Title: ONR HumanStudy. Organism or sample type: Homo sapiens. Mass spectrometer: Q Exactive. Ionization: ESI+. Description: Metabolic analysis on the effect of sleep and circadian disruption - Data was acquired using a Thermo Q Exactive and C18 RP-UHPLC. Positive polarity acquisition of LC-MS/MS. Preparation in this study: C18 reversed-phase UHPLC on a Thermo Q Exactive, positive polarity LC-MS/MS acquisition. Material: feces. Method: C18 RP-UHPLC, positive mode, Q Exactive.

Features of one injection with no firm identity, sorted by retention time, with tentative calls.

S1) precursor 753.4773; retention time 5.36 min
{"peak_list": {"57.071": [25, "C4H9+"],"67.055": [32, "C5H7+"],"69.071": [29, "C5H9+"],"71.086": [29, "C5H11+"],"81.071": [44, "C6H9+"],"83.086": [36, "C6H11+"],"93.070": [42, "C7H9+"],"95.086": [38, "C7H11+"],"97.101": [59, "C7H13+"],"107.086": [56, "C8H11+"],"109.102": 39,"111.081": 28,"121.102": 40,"125.096": [76, "C8H13O+"],"133.103": 27,"153.093": 24,"163.114": 24,"189.112": [41, "C9H17O4+"],"211.097": [50, "C11H15O4+"],"227.127": [96, "C12H19O4+"],"339.255": 35,"753.477": [100, "precursor"]}}
Call: Ion formula probably C41H69O12+. Confidence 0.63.

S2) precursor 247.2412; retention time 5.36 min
{"peak_list": {"57.070": [7, "C4H9+"],"67.054": [18, "C5H7+"],"69.070": [12, "C5H9+"],"79.054": [12, "C6H7+"],"81.070": [32, "C6H9+"],"83.086": [12, "C6H11+"],"93.070": [25, "C7H9+"],"95.085": [34, "C7H11+"],"107.085": [30, "C8H11+"],"109.101": [26, "C8H13+"],"121.101": [45, "C9H13+"],"123.117": [9, "C9H15+"],"124.087": 100,"125.091": 6,"133.065": 45,"135.117": [43, "C10H15+"],"137.132": [10, "C10H17+"],"149.132": [33, "C11H17+ loss of C7H14"],"163.148": [22, "C12H19+ loss of C6H12"],"177.164": [15, "C13H21+ loss of C5H10"],"191.180": [10, "C14H23+ loss of C4H8"],"247.242": [83, "precursor"]}}
Call: The ion is C18H31+. Confidence 1.00.
Ranked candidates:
octadeca-7,9,12-trien-6-ol, CCCCCC=CCC=CC=CC(O)CCCCC as [M+H-H2O]+, p=0.16
octadeca-9,12,15-trien-8-ol, CCC=CCC=CCC=CC(O)CCCCCCC as [M+H-H2O]+, p=0.08
octadeca-3,6,9,12-tetraene, CCC=CCC=CCC=CCC=CCCCCC as [M+H]+, p=0.06
something else, p=0.70

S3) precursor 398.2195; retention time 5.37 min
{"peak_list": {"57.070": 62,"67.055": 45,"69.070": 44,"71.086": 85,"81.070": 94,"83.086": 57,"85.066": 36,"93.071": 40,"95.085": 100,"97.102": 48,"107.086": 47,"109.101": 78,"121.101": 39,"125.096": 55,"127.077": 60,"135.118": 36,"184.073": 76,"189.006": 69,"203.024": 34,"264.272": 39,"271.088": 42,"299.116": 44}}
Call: By mass alone: 121.101 C9H13+, 109.101 C8H13+, 107.086 C8H11+, 97.102 C7H13+, 95.085 C7H11+, 93.071 C7H9+, 85.066 C5H9O+, 83.086 C6H11+, 81.070 C6H9+, 71.086 C5H11+, 69.070 C5H9+, 67.055 C5H7+, 57.070 C4H9+.

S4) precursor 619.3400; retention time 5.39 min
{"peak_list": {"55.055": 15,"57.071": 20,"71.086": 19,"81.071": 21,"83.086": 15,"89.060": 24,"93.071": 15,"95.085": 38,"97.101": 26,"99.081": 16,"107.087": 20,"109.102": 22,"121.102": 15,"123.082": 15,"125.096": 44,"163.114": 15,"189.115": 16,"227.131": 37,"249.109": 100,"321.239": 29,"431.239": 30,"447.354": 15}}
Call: By mass alone: 97.101 C7H13+, 95.085 C7H11+, 93.071 C7H9+, 89.060 C4H9O2+, 83.086 C6H11+, 81.071 C6H9+, 71.086 C5H11+, 57.071 C4H9+, 55.055 C4H7+. Often a marker: 89.060 (polyethylene glycol unit); isomers are possible.

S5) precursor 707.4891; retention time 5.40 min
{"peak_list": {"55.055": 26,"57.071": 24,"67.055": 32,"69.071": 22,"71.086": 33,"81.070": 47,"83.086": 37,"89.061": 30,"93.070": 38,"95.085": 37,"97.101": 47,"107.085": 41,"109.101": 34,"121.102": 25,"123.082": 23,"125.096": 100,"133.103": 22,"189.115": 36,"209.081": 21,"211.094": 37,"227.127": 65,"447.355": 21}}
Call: By mass alone: 109.101 C8H13+, 107.085 C8H11+, 97.101 C7H13+, 95.085 C7H11+, 93.070 C7H9+, 89.061 C4H9O2+, 83.086 C6H11+, 81.070 C6H9+, 71.086 C5H11+, 69.071 C5H9+, 67.055 C5H7+, 57.071 C4H9+, 55.055 C4H7+. Often a marker: 89.061 (polyethylene glycol unit); isomers are possible.

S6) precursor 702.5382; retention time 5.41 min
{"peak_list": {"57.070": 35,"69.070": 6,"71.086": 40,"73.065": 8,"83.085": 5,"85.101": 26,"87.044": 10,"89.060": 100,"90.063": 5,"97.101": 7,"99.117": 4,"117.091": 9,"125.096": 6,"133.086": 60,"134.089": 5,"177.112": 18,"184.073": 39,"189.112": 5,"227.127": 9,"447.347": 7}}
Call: By mass alone: 97.101 C7H13+, 89.060 C4H9O2+, 87.044 C4H7O2+, 85.101 C6H13+, 71.086 C5H11+, 69.070 C5H9+, 57.070 C4H9+. Often a marker: 89.060 (polyethylene glycol unit); isomers are possible.

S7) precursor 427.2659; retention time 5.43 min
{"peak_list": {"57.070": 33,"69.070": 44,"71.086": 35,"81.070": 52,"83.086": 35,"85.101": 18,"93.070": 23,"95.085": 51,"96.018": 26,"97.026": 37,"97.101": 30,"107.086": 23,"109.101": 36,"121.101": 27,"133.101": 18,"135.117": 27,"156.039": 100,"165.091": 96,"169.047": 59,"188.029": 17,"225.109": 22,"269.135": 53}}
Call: Formula candidates: C21H40NaO7+ 0.15. By mass alone: 135.117 C10H15+, 133.101 C10H13+, 121.101 C9H13+, 109.101 C8H13+, 107.086 C8H11+, 97.101 C7H13+, 95.085 C7H11+, 93.070 C7H9+, 85.101 C6H13+, 83.086 C6H11+, 81.070 C6H9+, 71.086 C5H11+, 69.070 C5H9+, 57.070 C4H9+.

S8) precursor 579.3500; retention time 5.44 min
{"peak_list": {"57.070": [73, "C4H9+"],"67.055": [44, "C5H7+"],"71.086": [58, "C5H11+"],"81.070": [98, "C6H9+"],"83.086": [47, "C6H11+"],"89.060": [58, "C4H9O2+"],"93.071": [54, "C7H9+"],"95.085": [100, "C7H11+"],"97.102": [58, "C7H13+"],"106.051": 40,"107.087": 72,"109.101": [68, "C8H13+"],"119.086": [38, "C9H11+"],"121.103": 45,"123.117": [33, "C9H15+"],"125.098": 76,"133.087": 39,"133.103": 41,"209.118": [83, "C12H17O3+"],"227.131": 49,"391.251": 46,"483.375": 48}}
Call: [M+Na]+ of C30H52O9; a weak lead is CCCCCCCCCc1ccc(OCCOCCOCCOCCOCCOCCOCCC(=O)O)cc1 or something close to it. Another ion of the same compound would help confirm this. Confidence 0.51.

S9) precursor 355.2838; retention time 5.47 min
{"peak_list": {"57.070": [21, "C4H9+"],"67.054": [55, "C5H7+"],"69.070": [34, "C5H9+"],"81.070": [100, "C6H9+"],"83.086": [37, "C6H11+"],"93.070": [23, "C7H9+"],"95.085": [99, "C7H11+"],"97.101": [27, "C7H13+"],"107.085": [25, "C8H11+"],"109.101": [67, "C8H13+"],"121.101": [38, "C9H13+"],"123.117": [41, "C9H15+"],"133.101": [27, "C10H13+"],"135.117": [30, "C10H15+"],"149.132": [24, "C11H17+"],"161.132": [31, "C12H17+"],"163.148": [23, "C12H19+"],"175.148": [22, "C13H19+"],"245.226": [69, "C18H29+"],"263.236": [69, "C18H31O+ loss of C3H8O3"],"337.273": [42, "C21H37O3+ loss of H2O"],"355.282": [50, "precursor"]}}
Call: C21H39O4+; most likely C21H38O4 as [M+H]+. No structure assigned. Confidence 0.97.

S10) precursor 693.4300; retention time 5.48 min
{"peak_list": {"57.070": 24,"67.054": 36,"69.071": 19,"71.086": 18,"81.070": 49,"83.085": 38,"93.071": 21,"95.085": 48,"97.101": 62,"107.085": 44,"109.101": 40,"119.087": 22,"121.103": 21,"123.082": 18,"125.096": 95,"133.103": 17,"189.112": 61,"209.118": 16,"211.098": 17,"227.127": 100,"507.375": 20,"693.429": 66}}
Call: By mass alone: 109.101 C8H13+, 107.085 C8H11+, 97.101 C7H13+, 95.085 C7H11+, 93.071 C7H9+, 83.085 C6H11+, 81.070 C6H9+, 71.086 C5H11+, 69.071 C5H9+, 67.054 C5H7+, 57.070 C4H9+.

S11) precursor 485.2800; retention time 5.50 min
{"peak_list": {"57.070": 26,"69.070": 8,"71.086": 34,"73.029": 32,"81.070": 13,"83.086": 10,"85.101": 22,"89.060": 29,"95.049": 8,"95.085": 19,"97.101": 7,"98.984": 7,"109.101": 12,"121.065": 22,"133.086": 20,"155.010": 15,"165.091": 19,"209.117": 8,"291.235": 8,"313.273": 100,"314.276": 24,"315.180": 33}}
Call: By mass alone: 109.101 C8H13+, 97.101 C7H13+, 95.085 C7H11+, 89.060 C4H9O2+, 85.101 C6H13+, 83.086 C6H11+, 81.070 C6H9+, 73.029 C3H5O2+, 71.086 C5H11+, 69.070 C5H9+, 57.070 C4H9+. Often a marker: 89.060 (polyethylene glycol unit); isomers are possible.

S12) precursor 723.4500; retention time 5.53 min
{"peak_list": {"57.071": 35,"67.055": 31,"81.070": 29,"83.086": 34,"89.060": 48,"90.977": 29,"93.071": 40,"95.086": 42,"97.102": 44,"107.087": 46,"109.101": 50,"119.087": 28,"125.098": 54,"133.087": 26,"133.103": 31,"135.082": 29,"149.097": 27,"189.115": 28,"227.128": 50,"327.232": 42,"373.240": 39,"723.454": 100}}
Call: By mass alone: 133.087 C6H13O3+, 109.101 C8H13+, 97.102 C7H13+, 95.086 C7H11+, 93.071 C7H9+, 89.060 C4H9O2+, 83.086 C6H11+, 81.070 C6H9+, 67.055 C5H7+, 57.071 C4H9+. Often a marker: 133.087 (polyethylene glycol unit), 89.060 (polyethylene glycol unit); isomers are possible.

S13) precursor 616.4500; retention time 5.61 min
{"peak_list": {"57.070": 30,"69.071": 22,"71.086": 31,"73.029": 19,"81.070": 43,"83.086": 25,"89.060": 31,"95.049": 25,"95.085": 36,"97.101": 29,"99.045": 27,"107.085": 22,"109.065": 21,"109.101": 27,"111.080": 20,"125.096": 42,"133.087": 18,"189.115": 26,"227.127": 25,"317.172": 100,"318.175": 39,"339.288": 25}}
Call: By mass alone: 109.101 C8H13+, 107.085 C8H11+, 99.045 C5H7O2+, 97.101 C7H13+, 95.085 C7H11+, 89.060 C4H9O2+, 83.086 C6H11+, 81.070 C6H9+, 73.029 C3H5O2+, 71.086 C5H11+, 69.071 C5H9+, 57.070 C4H9+. Often a marker: 89.060 (polyethylene glycol unit); isomers are possible.

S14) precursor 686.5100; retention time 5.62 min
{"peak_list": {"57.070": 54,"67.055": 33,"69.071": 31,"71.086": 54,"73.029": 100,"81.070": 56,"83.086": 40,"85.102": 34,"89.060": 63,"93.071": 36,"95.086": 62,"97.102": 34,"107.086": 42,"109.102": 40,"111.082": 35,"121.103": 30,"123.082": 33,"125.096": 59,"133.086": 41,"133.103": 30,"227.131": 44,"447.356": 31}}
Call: By mass alone: 107.086 C8H11+, 97.102 C7H13+, 95.086 C7H11+, 93.071 C7H9+, 89.060 C4H9O2+, 85.102 C6H13+, 83.086 C6H11+, 81.070 C6H9+, 73.029 C3H5O2+, 71.086 C5H11+, 69.071 C5H9+, 67.055 C5H7+, 57.070 C4H9+. Often a marker: 89.060 (polyethylene glycol unit); isomers are possible.

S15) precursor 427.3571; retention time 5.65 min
{"peak_list": {"55.055": [4, "C4H7+"],"57.070": [7, "C4H9+"],"69.070": [29, "C5H9+"],"81.070": [11, "C6H9+"],"83.086": [13, "C6H11+"],"95.085": [8, "C7H11+"],"97.101": [9, "C7H13+"],"109.101": [5, "C8H13+"],"111.117": [5, "C8H15+"],"149.096": [8, "C10H13O+"],"163.112": [6, "C11H15O+"],"165.091": [100, "C10H13O2+"],"166.094": 12,"177.093": 7,"191.107": [9, "C12H15O2+"],"203.107": [5, "C13H15O2+"],"205.122": [10, "C13H17O2+"]}}
Call: C29H47O2+; most likely C29H46O2 as [M+H]+. No structure assigned. Likely class: Prenol lipids. Confidence 0.84.
Ranked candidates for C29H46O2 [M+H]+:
CC(C)=CCCC(C)=CCCC(C)CCCC1(C)CCc2c(C)c(O)c(C)c(C)c2O1, p=0.49
something else, p=0.51

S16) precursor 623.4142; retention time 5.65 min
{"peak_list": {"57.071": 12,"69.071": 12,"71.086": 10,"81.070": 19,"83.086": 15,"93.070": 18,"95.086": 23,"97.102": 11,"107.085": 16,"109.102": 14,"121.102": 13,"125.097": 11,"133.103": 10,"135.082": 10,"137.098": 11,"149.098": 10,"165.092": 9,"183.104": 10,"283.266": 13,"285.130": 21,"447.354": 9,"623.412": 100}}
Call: By mass alone: 107.085 C8H11+, 97.102 C7H13+, 95.086 C7H11+, 93.070 C7H9+, 83.086 C6H11+, 81.070 C6H9+, 71.086 C5H11+, 69.071 C5H9+, 57.071 C4H9+.

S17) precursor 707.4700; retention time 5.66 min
{"peak_list": {"57.071": [41, "C4H9+"],"67.055": [19, "C5H7+"],"71.086": [18, "C5H11+"],"73.029": [77, "C3H5O2+"],"81.071": [48, "C6H9+"],"89.061": [48, "C4H9O2+"],"93.071": [35, "C7H9+"],"95.085": [69, "C7H11+"],"97.102": [45, "C7H13+"],"107.087": 39,"109.102": 37,"121.102": [20, "C9H13+"],"125.098": 49,"133.088": 18,"135.081": [26, "C9H11O+"],"149.097": 18,"167.108": 21,"183.103": 19,"211.097": [17, "C11H15O4+"],"225.074": 100,"227.130": 18,"447.355": 21}}
Call: Ion formula probably C35H72KO11+. Another ion of the same compound would help confirm this. Confidence 0.55.

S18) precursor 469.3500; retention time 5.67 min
{"peak_list": {"55.055": [15, "C4H7+"],"57.070": [36, "C4H9+"],"69.070": [26, "C5H9+"],"71.086": [22, "C5H11+"],"81.070": [45, "C6H9+"],"83.086": [49, "C6H11+"],"85.102": [16, "C6H13+"],"93.071": [16, "C7H9+"],"95.085": [39, "C7H11+"],"97.065": [17, "C6H9O+"],"97.101": [29, "C7H13+"],"107.087": 16,"109.101": [32, "C8H13+"],"111.080": [20, "C7H11O+"],"121.101": [18, "C9H13+"],"125.098": 15,"175.099": 15,"187.037": 100,"195.105": 16,"291.268": [19, "C20H35O+"],"327.290": [46, "C20H39O3+"],"447.355": 16}}
Call: Ion formula probably C27H49O6+. This scan alone may not settle the call. Confidence 0.82.

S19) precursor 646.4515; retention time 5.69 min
{"peak_list": {"57.070": [25, "C4H9+"],"69.070": [5, "C5H9+"],"71.086": [23, "C5H11+"],"73.029": [9, "C3H5O2+"],"73.065": [11, "C4H9O+"],"80.055": 6,"83.086": [7, "C6H11+"],"85.101": [16, "C6H13+"],"87.044": [15, "C4H7O2+"],"89.060": 100,"90.063": 6,"97.101": [8, "C7H13+"],"102.068": 4,"117.091": [8, "C6H13O2+"],"133.086": 46,"177.112": 17,"221.138": 5,"227.127": [7, "C12H19O4+"],"447.348": 5}}
Call: Ion formula probably C34H64NO10+.

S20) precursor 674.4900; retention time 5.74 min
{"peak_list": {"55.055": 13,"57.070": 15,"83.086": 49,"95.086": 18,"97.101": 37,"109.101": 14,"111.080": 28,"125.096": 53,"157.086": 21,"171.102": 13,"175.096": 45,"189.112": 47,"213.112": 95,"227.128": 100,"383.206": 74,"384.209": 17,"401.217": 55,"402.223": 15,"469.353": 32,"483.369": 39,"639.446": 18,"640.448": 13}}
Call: By mass alone: 109.101 C8H13+, 97.101 C7H13+, 95.086 C7H11+, 83.086 C6H11+, 57.070 C4H9+, 55.055 C4H7+.

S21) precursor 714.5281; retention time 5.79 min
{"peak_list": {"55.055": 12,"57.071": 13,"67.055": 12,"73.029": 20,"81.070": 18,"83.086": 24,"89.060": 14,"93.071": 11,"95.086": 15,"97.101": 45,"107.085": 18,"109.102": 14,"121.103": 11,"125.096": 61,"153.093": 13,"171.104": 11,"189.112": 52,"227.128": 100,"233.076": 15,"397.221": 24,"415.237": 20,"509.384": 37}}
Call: By mass alone: 107.085 C8H11+, 97.101 C7H13+, 95.086 C7H11+, 93.071 C7H9+, 89.060 C4H9O2+, 83.086 C6H11+, 81.070 C6H9+, 73.029 C3H5O2+, 67.055 C5H7+, 57.071 C4H9+, 55.055 C4H7+.

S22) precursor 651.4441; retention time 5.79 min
{"peak_list": {"55.055": [4, "C4H7+"],"57.071": [14, "C4H9+"],"69.071": [5, "C5H9+"],"71.086": [4, "C5H11+"],"79.055": [4, "C6H7+"],"81.070": [7, "C6H9+"],"83.086": [13, "C6H11+"],"89.060": 7,"95.086": [16, "C7H11+"],"97.102": [6, "C7H13+"],"107.087": 14,"121.102": 4,"125.097": 4,"133.087": 11,"133.102": 5,"135.083": 4,"195.104": 5,"211.097": [6, "C11H15O4+"],"339.182": 4,"395.208": 13,"505.046": 4,"651.442": [100, "precursor"]}}
Call: Ion formula probably C35H64NaO9+.
